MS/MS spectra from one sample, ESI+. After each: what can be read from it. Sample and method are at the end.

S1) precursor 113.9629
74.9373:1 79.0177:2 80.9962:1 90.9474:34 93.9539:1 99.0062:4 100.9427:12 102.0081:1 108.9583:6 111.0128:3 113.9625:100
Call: Reads as inorganic or metal-containing ion. (p = 0.80). RT 889 s.

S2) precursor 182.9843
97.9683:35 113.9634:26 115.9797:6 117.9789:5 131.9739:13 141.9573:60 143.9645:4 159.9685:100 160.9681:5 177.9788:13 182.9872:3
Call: Reads as inorganic or metal-containing ion. (p = 0.80). RT 889 s.

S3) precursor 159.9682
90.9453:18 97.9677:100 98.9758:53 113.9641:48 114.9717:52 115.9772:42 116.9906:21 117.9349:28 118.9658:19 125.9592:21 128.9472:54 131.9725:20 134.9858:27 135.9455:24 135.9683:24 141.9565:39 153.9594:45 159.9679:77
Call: Reads as inorganic or metal-containing ion. A better scan would help confirm this. (p = 0.78). RT 890 s.

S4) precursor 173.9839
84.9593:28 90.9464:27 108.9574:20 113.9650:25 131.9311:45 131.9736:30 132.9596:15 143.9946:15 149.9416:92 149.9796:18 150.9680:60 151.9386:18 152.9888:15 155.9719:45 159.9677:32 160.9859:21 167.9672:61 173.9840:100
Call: Ion formula probably C5H4NO4S+. A better scan would help confirm this. Much of the strong signal is not assigned to this ion. RT 890 s.

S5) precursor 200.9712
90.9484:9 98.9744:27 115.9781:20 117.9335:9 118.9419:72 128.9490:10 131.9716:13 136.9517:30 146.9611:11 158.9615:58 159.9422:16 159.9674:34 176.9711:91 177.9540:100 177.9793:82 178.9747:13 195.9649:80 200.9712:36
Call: Reads as inorganic or metal-containing ion. (p = 0.80). RT 890 s.

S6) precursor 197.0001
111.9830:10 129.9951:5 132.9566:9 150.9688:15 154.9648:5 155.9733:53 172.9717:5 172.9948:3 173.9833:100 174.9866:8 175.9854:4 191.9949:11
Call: Reads as inorganic or metal-containing ion. (p = 0.80). RT 890 s.

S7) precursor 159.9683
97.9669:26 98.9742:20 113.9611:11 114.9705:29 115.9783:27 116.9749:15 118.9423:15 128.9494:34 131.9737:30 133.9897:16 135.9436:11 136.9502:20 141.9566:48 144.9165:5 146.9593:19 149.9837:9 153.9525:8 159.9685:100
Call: Reads as inorganic or metal-containing ion. (p = 0.80). RT 891 s.

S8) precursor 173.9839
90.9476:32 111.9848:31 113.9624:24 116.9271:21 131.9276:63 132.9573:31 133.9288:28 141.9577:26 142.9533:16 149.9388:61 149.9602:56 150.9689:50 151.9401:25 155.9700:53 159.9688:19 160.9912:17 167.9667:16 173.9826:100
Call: Reads as inorganic or metal-containing ion. (p = 0.80). RT 891 s.

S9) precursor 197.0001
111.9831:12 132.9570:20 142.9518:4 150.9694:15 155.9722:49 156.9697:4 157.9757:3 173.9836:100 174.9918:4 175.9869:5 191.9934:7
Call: Reads as inorganic or metal-containing ion. (p = 0.80). RT 891 s.

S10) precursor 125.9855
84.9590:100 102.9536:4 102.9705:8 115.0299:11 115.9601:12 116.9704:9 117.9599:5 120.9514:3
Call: Reads as inorganic or metal-containing ion. (p = 0.80). RT 891 s.

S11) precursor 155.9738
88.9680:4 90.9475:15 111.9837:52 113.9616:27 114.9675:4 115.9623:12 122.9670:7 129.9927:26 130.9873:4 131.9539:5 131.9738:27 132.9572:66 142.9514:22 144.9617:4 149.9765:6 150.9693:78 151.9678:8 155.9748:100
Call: Reads as inorganic or metal-containing ion. (p = 0.80). RT 892 s.

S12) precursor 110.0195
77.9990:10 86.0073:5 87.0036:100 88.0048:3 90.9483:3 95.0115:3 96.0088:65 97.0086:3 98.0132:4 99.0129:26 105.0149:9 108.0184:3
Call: Reads as magnesium adduct ion (MgC2H7O2Na+). (p = 0.81). RT 892 s.

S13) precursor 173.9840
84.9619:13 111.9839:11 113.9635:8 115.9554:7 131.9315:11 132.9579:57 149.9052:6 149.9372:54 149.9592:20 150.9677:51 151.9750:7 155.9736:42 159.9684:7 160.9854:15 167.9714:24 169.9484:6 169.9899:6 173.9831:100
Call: Reads as inorganic or metal-containing ion. (p = 0.80). RT 892 s.

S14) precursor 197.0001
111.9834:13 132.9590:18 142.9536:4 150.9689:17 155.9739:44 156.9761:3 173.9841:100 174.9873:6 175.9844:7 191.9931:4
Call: Reads as inorganic or metal-containing ion. (p = 0.80). RT 892 s.

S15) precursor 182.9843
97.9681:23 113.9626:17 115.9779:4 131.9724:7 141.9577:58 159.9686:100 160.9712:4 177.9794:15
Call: Reads as inorganic or metal-containing ion. (p = 0.80). RT 893 s.

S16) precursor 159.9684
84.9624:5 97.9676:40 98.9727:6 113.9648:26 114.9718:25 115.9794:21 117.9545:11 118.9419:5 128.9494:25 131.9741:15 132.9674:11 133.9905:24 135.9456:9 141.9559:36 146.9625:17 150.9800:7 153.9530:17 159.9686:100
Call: Ion formula probably C4H2NO4S+. A better scan would help confirm this. RT 893 s.

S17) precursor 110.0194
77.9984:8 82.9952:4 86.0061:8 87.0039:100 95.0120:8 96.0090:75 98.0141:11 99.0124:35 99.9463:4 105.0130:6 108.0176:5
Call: Reads as magnesium adduct ion (MgC2H7O2Na+). (p = 0.81). RT 893 s.

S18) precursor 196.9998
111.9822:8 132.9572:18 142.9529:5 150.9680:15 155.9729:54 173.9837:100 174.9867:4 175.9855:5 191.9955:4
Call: Reads as inorganic or metal-containing ion. (p = 0.80). RT 894 s.

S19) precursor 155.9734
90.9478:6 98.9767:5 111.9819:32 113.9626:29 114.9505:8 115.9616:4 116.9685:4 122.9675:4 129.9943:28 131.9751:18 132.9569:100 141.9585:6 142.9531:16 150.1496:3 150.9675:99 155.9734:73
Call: Reads as inorganic or metal-containing ion. (p = 0.80). RT 894 s.

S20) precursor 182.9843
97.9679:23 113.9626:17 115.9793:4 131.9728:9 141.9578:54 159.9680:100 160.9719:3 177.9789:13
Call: Reads as inorganic or metal-containing ion. (p = 0.80). RT 894 s.

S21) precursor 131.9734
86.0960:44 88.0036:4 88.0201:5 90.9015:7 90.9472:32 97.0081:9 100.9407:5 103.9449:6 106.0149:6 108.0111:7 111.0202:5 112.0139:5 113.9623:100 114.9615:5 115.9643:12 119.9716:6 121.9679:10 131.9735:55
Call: Reads as inorganic or metal-containing ion. (p = 0.80). RT 894 s.

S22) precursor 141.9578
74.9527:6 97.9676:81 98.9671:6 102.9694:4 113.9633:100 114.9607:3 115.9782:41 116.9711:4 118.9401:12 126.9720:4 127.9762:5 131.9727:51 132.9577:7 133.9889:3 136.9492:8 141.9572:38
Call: Reads as inorganic or metal-containing ion. (p = 0.80). RT 894 s.

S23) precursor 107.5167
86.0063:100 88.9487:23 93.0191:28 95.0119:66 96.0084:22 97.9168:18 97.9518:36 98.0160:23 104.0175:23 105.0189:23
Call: Formula: undetermined. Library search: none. RT 895 s.

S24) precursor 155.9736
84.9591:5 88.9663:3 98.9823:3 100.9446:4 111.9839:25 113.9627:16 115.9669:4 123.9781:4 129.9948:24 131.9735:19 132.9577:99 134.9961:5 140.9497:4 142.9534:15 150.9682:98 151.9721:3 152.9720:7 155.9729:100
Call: Reads as inorganic or metal-containing ion. (p = 0.80). RT 895 s.

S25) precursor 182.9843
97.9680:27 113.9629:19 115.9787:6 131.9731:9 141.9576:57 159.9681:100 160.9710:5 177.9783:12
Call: Reads as inorganic or metal-containing ion. (p = 0.80). RT 895 s.

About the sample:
Instrument: maXis
Run type: blank
Study: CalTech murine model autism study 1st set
